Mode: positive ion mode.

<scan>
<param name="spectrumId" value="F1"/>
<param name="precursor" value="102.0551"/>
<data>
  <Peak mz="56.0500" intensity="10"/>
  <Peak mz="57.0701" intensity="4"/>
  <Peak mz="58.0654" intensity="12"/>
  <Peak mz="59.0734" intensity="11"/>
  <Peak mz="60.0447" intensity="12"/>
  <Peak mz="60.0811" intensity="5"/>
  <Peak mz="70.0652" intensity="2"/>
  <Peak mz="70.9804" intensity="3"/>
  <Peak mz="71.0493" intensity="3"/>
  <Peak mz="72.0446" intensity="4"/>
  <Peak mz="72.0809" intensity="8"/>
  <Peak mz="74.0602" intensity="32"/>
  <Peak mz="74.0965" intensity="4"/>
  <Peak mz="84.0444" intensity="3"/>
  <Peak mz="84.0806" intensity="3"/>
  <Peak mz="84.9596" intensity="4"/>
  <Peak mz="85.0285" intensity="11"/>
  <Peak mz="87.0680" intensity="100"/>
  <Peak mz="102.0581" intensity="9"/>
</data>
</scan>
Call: C4H8NO2+; most likely C4H7NO2 as [M+H]+. No structure assigned. The spectrum may be mixed. RT 847 s. Energy setting: 32.

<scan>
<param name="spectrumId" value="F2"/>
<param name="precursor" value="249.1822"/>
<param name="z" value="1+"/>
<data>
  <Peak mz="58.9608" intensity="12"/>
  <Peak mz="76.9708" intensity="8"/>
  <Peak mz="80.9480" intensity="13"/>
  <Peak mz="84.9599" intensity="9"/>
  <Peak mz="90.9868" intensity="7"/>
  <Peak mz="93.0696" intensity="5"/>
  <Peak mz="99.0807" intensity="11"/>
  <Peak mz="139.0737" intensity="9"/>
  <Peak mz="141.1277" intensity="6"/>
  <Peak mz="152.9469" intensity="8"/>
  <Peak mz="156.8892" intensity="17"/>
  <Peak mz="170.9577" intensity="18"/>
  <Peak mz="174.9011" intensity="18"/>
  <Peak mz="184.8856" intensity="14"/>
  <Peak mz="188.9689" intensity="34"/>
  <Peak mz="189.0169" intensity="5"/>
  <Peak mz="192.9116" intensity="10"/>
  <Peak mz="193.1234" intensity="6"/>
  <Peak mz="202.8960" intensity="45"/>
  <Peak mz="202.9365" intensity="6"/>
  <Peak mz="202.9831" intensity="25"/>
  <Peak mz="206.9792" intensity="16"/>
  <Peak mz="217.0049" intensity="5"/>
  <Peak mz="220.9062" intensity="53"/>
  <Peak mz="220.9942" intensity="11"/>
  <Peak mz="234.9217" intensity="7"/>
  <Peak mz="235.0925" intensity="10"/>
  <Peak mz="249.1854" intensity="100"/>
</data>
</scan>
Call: Likely inorganic or metal-containing ion. The spectrum may be mixed. RT 848 s. Energy setting: 32.

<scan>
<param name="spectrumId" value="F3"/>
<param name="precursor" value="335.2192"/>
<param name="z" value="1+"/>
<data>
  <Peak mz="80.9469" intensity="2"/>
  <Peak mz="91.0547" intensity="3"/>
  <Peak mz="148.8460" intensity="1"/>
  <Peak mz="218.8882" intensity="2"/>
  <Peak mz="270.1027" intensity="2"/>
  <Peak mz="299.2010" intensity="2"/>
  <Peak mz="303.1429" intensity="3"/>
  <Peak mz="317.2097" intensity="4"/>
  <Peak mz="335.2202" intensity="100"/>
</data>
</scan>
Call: Ion formula probably C18H32NaO4+. This scan alone may not settle the call. RT 848 s. Energy setting: 32.

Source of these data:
Source: Homo sapiens
Instrument: Thermo Q Exactive HF-X Orbitrap
Clinical group: normal semen quality
Material: seminal plasma
Birth outcome: Live birth
Run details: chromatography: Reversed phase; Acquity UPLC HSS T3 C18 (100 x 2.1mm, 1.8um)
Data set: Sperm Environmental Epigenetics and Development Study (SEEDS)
